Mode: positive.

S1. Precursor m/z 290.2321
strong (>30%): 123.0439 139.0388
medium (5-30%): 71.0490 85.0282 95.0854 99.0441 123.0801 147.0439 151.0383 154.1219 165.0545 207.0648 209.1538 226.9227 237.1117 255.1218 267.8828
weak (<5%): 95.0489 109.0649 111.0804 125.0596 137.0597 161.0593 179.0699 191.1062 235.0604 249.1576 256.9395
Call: Fragments with one fitting formula: 85.0282 C4H5O2+, 71.0490 C4H7O+. Observed at 2.7 min.

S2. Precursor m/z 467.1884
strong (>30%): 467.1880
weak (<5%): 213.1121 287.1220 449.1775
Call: Tentative composition C21H32NaO10+. Observed at 2.7 min.
Assigned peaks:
  213.1121 C11H17O4+
  449.1775 C21H30NaO9+ (H2O lost)
  467.1880 C21H32NaO10+ precursor

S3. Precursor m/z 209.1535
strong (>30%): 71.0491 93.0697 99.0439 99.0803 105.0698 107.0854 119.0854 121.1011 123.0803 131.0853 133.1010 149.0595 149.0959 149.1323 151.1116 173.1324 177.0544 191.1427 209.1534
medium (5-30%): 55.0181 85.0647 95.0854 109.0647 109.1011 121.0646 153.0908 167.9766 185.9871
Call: Likely formula C13H20O2 ([M+H]+, ion C13H21O2+). Observed at 2.8 min.
Possible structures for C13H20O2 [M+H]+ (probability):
  CC(=O)C=CC12OC1(C)CCCC2(C)C, p=11%
  3,5,5-trimethyl-4-(3-oxobutyl)cyclohex-2-en-1-one, CC(=O)CCC1C(C)=CC(=O)CC1(C)C, p=9%
  not listed, p=80%
Assigned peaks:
  55.0181 C3H3O+
  71.0491 C4H7O+
  85.0647 C5H9O+
  93.0697 C7H9+
  95.0854 C7H11+
  99.0439 C5H7O2+
  99.0803 C6H11O+
  105.0698 C8H9+
  107.0854 C8H11+
  109.0647 C7H9O+
  109.1011 C8H13+
  119.0854 C9H11+ (C4H10O2 lost)
  121.0646 C8H9O+ (C5H12O lost)
  121.1011 C9H13+ (C4H8O2 lost)
  123.0803 C8H11O+ (C5H10O lost)
  131.0853 C10H11+ (C3H10O2 lost)
  133.1010 C10H13+ (C3H8O2 lost)
  149.0959 C10H13O+ (C3H8O lost)
  149.1323 C11H17+ (C2H4O2 lost)
  151.1116 C10H15O+ (C3H6O lost)
  153.0908 C9H13O2+ (C4H8 lost)
  173.1324 C13H17+ (2 H2O lost)
  191.1427 C13H19O+ (H2O lost)
  209.1534 C13H21O2+ precursor

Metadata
Source given for the study: built environment
Acquired on: Q Exactive
Extract: 50% ethanol
Material: metal surface swab
Surface location: stair_handrail
Method: C18 positive ESI Q Exactive Plus
Setting: office building
Project: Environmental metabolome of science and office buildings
Keywords: built environment
